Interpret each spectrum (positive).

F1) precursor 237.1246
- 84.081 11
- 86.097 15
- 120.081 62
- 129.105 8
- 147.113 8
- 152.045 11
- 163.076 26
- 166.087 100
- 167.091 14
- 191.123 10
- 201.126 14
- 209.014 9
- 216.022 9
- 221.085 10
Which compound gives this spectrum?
[M+H]+ of C12H16N2O3; a weak lead is Ala-phe, CC(N)C(=O)NC(Cc1ccccc1)C(=O)O or something close to it. Retention time: 2.6 min.
Peak assignments: 166.087 C9H12NO2+ | 163.076 C10H11O2+ | 120.081 C8H10N+ | 86.097 C5H12N+ | 84.081 C5H10N+
Possible structures for C12H16N2O3 [M+H]+ (probability): Ala-phe, CC(N)C(=O)NC(Cc1ccccc1)C(=O)O: 43% | beta-Ala-Phe, NCCC(=O)NC(Cc1ccccc1)C(=O)O: 23% | none of these: 34%

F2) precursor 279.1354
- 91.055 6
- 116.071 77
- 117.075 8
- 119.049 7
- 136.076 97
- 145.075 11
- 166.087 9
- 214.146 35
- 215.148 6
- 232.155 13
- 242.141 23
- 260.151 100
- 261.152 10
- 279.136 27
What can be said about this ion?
[M+H]+ of C14H18N2O4; a weak lead is tyrosyl-proline, NC(Cc1ccc(O)cc1)C(=O)N1CCCC1C(=O)O or something close to it. Retention time: 2.6 min.
Peak assignments: 279.136 C14H19N2O4+ precursor | 166.087 C9H12NO2+ | 136.076 C8H10NO+ | 119.049 C8H7O+ | 116.071 C5H10NO2+ | 91.055 C7H7+
Possible structures for C14H18N2O4 [M+H]+ (probability): tyrosyl-proline, NC(Cc1ccc(O)cc1)C(=O)N1CCCC1C(=O)O: 57% | none of these: 43%

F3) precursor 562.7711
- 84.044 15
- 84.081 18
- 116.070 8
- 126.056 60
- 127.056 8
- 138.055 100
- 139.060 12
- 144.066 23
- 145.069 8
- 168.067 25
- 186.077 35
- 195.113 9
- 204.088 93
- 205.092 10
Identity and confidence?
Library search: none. No formula scored well. By mass alone: 127.056 C10H7+, 116.070 C5H10NO2+, 84.081 C5H10N+. Retention time: 2.6 min.

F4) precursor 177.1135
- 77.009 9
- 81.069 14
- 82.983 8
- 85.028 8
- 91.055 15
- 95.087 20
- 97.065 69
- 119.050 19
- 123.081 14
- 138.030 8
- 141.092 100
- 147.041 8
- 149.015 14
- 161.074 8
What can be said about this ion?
C8H17O4+; most likely C8H16O4 as [M+H]+. No structure assigned. Retention time: 2.6 min.
Peak assignments: 141.092 C8H13O2+ | 123.081 C8H11O+ | 97.065 C6H9O+ | 95.087 C7H11+ | 91.055 C7H7+ | 85.028 C4H5O2+

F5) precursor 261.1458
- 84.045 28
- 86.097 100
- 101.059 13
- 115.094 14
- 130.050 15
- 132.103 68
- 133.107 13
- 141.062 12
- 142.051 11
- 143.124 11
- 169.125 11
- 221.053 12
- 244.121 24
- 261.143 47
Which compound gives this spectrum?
Likely gamma-Glutamylleucine, CC(C)CC(NC(=O)CCC(N)C(=O)O)C(=O)O or a close isomer (C11H20N2O5, [M+H]+). Retention time: 2.6 min.
Peak assignments: 261.143 C11H21N2O5+ precursor | 244.121 C11H18NO5+ | 142.051 C6H8NO3+ | 132.103 C6H14NO2+ | 130.050 C5H8NO3+ | 101.059 C5H9O2+ | 86.097 C5H12N+ | 84.045 C4H6NO+
Possible structures for C11H20N2O5 [M+H]+ (probability): gamma-Glutamylleucine, CC(C)CC(NC(=O)CCC(N)C(=O)O)C(=O)O: 35% | gamma-Glu-Ile, CCC(C)C(NC(=O)CCC(N)C(=O)O)C(=O)O: 15% | 2-[[(4S)-4-amino-4-carboxybutanoyl]amino]hexanoic acid, CCCCC(NC(=O)CCC(N)C(=O)O)C(=O)O: 4% | none of these: 46%

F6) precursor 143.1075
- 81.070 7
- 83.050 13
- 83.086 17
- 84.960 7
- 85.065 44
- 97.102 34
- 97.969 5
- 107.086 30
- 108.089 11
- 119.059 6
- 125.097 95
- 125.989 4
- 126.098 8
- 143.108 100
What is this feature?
C8H15O2+; most likely C8H14O2 as [M+H]+. No structure assigned. Retention time: 2.6 min.
Peak assignments: 143.108 C8H15O2+ precursor | 125.097 C8H13O+ | 107.086 C8H11+ | 97.102 C7H13+ | 85.065 C5H9O+ | 83.086 C6H11+ | 83.050 C5H7O+ | 81.070 C6H9+

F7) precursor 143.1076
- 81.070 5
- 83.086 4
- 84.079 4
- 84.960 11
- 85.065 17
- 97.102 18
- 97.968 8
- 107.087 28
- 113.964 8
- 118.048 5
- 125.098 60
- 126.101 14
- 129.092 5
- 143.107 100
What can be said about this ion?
The ion is C8H15O2+. A better scan would help confirm this. Retention time: 2.7 min.

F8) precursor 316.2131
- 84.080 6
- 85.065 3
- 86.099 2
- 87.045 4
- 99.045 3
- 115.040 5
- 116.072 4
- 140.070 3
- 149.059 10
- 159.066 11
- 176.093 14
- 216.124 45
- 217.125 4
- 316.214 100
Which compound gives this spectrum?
Tentative composition C16H30NO5+. Retention time: 2.7 min.
Peak assignments: 316.214 C16H30NO5+ precursor | 216.124 C10H18NO4+ | 176.093 C7H14NO4+ | 159.066 C7H11O4+ | 149.059 C9H9O2+ | 140.070 C7H10NO2+ | 116.072 C5H10NO2+ | 115.040 C5H7O3+ | 99.045 C5H7O2+ | 87.045 C4H7O2+ | 85.065 C5H9O+ | 84.080 C5H10N+
Possible structures for C16H29NO5 [M+H]+ (probability): COC(=O)CCC(=O)OCCN1C(C)(C)CC(O)CC1(C)C: 42% | none of these: 58%

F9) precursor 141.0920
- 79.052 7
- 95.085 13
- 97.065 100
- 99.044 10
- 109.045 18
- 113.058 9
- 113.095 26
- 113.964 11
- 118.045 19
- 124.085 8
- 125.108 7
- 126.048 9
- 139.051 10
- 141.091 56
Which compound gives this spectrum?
The ion is C8H13O2+. A better scan would help confirm this. Retention time: 2.7 min.
Peak assignments: 141.091 C8H13O2+ precursor | 99.044 C5H7O2+ | 97.065 C6H9O+ | 95.085 C7H11+

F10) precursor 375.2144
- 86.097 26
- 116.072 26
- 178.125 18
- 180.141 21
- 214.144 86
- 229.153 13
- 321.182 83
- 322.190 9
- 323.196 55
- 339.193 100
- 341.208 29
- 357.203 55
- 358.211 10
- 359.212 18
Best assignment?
C17H31N2O7+; most likely C17H30N2O7 as [M+H]+. No structure assigned. Retention time: 2.7 min.
Peak assignments: 357.203 C17H29N2O6+ | 339.193 C17H27N2O5+ | 321.182 C17H25N2O4+ | 214.144 C11H20NO3+ | 178.125 C11H16NO+ | 116.072 C5H10NO2+ | 86.097 C5H12N+

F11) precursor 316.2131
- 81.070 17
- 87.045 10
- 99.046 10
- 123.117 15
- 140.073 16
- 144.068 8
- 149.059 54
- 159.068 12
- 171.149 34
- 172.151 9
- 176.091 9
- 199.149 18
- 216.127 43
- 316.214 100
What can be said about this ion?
C16H30NO5+; most likely C16H29NO5 as [M+H]+. No structure assigned. Retention time: 2.7 min.

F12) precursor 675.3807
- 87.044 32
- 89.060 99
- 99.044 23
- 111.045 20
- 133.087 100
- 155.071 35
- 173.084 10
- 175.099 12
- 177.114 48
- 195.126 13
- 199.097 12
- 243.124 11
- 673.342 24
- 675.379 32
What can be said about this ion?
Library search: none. No formula scored well. By mass alone: 89.060 C4H9O2+, 87.044 C4H7O2+. Retention time: 2.9 min.

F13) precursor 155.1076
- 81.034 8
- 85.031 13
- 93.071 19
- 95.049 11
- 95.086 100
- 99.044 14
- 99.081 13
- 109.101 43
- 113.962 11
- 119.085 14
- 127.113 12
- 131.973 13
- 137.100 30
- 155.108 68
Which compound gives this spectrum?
C9H15O2+; most likely C9H14O2 as [M+H]+. No structure assigned. Retention time: 3.3 min.
Peak assignments: 155.108 C9H15O2+ precursor | 127.113 C8H15O+ | 119.085 C9H11+ | 109.101 C8H13+ | 99.081 C6H11O+ | 99.044 C5H7O2+ | 95.086 C7H11+ | 95.049 C6H7O+ | 93.071 C7H9+ | 81.034 C5H5O+
Possible structures for C9H14O2 [M+H]+ (probability): 5-pent-1-enyloxolan-2-one, CCCC=CC1CCC(=O)O1: 14% | 5-(3-methylbut-1-enyl)oxolan-2-one, CC(C)C=CC1CCC(=O)O1: 4% | none of these: 82%

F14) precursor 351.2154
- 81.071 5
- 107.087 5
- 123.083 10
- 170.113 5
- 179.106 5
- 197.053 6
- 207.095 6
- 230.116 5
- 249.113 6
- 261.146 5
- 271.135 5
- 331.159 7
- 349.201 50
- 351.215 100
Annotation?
Tentative composition C18H32NaO5+. A better scan would help confirm this. Retention time: 3.3 min.

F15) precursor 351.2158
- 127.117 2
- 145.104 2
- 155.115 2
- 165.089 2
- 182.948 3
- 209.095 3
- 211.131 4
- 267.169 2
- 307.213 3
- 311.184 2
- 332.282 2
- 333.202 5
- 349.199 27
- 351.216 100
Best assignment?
Tentative composition C18H32NaO5+. A better scan would help confirm this. Retention time: 3.3 min.

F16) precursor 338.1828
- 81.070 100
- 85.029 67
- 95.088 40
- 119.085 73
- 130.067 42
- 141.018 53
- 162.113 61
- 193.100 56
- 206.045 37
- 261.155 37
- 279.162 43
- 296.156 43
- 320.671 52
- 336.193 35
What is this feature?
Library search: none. No formula scored well. By mass alone: 85.029 C4H5O2+, 81.070 C6H9+. Retention time: 3.3 min.

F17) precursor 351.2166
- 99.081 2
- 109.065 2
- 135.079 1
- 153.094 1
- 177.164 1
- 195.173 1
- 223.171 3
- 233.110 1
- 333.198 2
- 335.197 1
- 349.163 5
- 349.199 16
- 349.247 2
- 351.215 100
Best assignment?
Tentative composition C18H32NaO5+. A better scan would help confirm this. Retention time: 3.4 min.

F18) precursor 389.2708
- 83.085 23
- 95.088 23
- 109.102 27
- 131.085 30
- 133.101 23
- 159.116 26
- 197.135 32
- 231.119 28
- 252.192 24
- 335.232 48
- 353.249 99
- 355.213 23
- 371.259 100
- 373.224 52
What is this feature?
The ion is C24H37O4+. Retention time: 3.4 min.

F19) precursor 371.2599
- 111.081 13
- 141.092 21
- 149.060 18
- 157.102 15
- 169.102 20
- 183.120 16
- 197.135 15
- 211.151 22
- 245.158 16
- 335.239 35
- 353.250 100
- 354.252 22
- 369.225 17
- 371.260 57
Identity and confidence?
C24H35O3+; most likely C24H38O5 as [M+H-2H2O]+. No structure assigned. Retention time: 3.4 min.
Peak assignments: 371.260 C24H35O3+ precursor | 353.250 C24H33O2+ | 335.239 C24H31O+ | 169.102 C13H13+ | 157.102 C12H13+ | 149.060 C9H9O2+ | 141.092 C8H13O2+ | 111.081 C7H11O+
Possible structures for C24H38O5 [M+H-2H2O]+ (probability): 7-Ketodeoxycholic acid, CC(CCC(=O)O)C1CCC2C3C(=O)CC4CC(O)CCC4(C)C3CC(O)C12C: 12% | none of these: 88%

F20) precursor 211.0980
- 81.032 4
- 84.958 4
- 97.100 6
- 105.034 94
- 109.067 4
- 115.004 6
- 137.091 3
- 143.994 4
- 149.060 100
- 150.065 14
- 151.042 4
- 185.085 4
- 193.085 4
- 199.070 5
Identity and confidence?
The ion is C11H15O4+. A better scan would help confirm this. Retention time: 3.4 min.
Peak assignments: 149.060 C9H9O2+ | 115.004 C4H3O4+ | 105.034 C7H5O+ | 97.100 C7H13+
Possible structures for C11H14O4 [M+H]+ (probability): 2-(2-Hydroxyethoxy)ethyl benzoate, O=C(OCCOCCO)c1ccccc1: 11% | none of these: 89%

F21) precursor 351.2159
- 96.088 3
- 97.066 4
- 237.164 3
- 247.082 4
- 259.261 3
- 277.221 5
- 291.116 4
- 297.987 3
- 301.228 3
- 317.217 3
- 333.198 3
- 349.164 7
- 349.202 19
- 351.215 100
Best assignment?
Tentative composition C18H32NaO5+. A better scan would help confirm this. Retention time: 3.4 min.

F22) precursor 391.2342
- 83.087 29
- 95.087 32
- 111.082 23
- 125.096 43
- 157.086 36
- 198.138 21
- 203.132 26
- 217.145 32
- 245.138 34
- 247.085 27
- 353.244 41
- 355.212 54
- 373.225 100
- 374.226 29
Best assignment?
Tentative composition C19H35O8+. A better scan would help confirm this. Retention time: 3.4 min.

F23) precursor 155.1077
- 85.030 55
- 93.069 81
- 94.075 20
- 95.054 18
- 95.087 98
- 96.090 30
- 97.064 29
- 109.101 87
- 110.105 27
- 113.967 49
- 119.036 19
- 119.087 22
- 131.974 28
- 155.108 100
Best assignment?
C9H15O2+; most likely C9H14O2 as [M+H]+. No structure assigned. Retention time: 3.4 min.
Peak assignments: 155.108 C9H15O2+ precursor | 119.087 C9H11+ | 109.101 C8H13+ | 97.064 C6H9O+ | 95.087 C7H11+ | 93.069 C7H9+ | 85.030 C4H5O2+
Possible structures for C9H14O2 [M+H]+ (probability): 5-pent-1-enyloxolan-2-one, CCCC=CC1CCC(=O)O1: 7% | 5-(3-methylbut-1-enyl)oxolan-2-one, CC(C)C=CC1CCC(=O)O1: 4% | none of these: 89%

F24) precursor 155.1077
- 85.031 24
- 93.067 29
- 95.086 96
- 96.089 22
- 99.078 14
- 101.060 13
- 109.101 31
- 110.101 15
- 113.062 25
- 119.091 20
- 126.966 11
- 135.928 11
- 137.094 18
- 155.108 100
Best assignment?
The ion is C9H15O2+. Retention time: 3.4 min.

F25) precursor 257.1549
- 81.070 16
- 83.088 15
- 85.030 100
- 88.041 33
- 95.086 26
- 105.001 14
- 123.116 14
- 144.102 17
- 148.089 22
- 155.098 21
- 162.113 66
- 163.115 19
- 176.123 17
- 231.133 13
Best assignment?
Tentative composition C17H21O2+. A better scan would help confirm this. Retention time: 3.4 min.

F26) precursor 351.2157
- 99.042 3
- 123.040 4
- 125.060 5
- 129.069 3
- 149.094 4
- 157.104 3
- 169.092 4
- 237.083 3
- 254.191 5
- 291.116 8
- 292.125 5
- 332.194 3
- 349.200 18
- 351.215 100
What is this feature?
Tentative composition C18H32NaO5+. A better scan would help confirm this. Retention time: 3.4 min.

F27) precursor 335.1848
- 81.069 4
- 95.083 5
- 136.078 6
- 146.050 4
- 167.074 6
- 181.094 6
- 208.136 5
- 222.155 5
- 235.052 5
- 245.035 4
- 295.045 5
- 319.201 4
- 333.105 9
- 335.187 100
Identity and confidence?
Tentative composition C17H28NaO5+. Another ion of the same compound would help confirm this. Retention time: 3.4 min.

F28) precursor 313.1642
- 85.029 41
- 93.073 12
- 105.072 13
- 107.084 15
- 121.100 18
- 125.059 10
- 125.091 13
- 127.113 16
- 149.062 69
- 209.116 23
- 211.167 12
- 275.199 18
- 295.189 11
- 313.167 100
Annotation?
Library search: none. No formula scored well. By mass alone: 85.029 C4H5O2+. Retention time: 3.4 min.

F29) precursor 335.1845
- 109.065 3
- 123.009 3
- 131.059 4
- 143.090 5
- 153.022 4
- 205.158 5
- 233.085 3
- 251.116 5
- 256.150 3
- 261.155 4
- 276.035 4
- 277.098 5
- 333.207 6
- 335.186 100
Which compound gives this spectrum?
Tentative composition C17H28NaO5+. Another ion of the same compound would help confirm this. Retention time: 3.4 min.

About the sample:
Sample origin: Homo sapiens
Instrument: maXis
Cesarean delivery: No
Treatment: antibiotic use: <1 week
Clinical group: rotavirus vaccine responder
Material: stool
Extract: 90% ethanol
Dataset: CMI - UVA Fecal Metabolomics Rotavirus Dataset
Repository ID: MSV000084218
